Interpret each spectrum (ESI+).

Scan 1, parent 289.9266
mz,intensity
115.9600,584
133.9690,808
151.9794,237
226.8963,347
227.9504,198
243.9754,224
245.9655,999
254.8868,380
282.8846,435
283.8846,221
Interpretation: Likely inorganic or metal-containing ion. RT = 771 s

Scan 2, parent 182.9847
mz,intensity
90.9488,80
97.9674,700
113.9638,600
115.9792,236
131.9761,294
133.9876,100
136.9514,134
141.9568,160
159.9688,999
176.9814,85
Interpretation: Likely inorganic or metal-containing ion. RT = 771 s

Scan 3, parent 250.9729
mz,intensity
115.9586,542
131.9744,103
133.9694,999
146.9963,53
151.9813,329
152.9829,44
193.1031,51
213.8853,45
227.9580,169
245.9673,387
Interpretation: Likely inorganic or metal-containing ion. RT = 772 s

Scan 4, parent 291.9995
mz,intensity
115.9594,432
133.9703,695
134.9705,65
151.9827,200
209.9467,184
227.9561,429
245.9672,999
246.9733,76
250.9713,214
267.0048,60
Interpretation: Likely inorganic or metal-containing ion. RT = 772 s

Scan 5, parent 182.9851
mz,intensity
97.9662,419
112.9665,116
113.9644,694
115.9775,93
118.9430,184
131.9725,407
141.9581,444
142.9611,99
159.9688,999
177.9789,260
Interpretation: Likely inorganic or metal-containing ion. RT = 772 s

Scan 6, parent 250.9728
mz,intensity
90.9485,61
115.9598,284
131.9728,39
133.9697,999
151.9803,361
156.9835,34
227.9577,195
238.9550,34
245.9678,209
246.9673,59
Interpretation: Likely inorganic or metal-containing ion. RT = 773 s

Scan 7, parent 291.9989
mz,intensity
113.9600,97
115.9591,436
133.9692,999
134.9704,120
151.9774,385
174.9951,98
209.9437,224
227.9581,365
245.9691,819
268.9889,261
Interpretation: Likely inorganic or metal-containing ion. RT = 774 s

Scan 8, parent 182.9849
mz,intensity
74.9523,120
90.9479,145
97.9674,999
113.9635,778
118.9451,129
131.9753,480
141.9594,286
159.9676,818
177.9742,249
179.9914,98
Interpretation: Likely inorganic or metal-containing ion. RT = 774 s

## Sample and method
Organism: Homo sapiens
MS platform: maXis
Preparation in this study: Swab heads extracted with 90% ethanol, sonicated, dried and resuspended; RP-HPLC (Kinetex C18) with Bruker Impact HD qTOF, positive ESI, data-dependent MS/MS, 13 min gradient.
Method: RP C18 LC-MS/MS positive, maXis qTOF
Extract: 90% ethanol
Material: feces (swab extract)
Title: AMG 500 antibiotics 09222016
MassIVE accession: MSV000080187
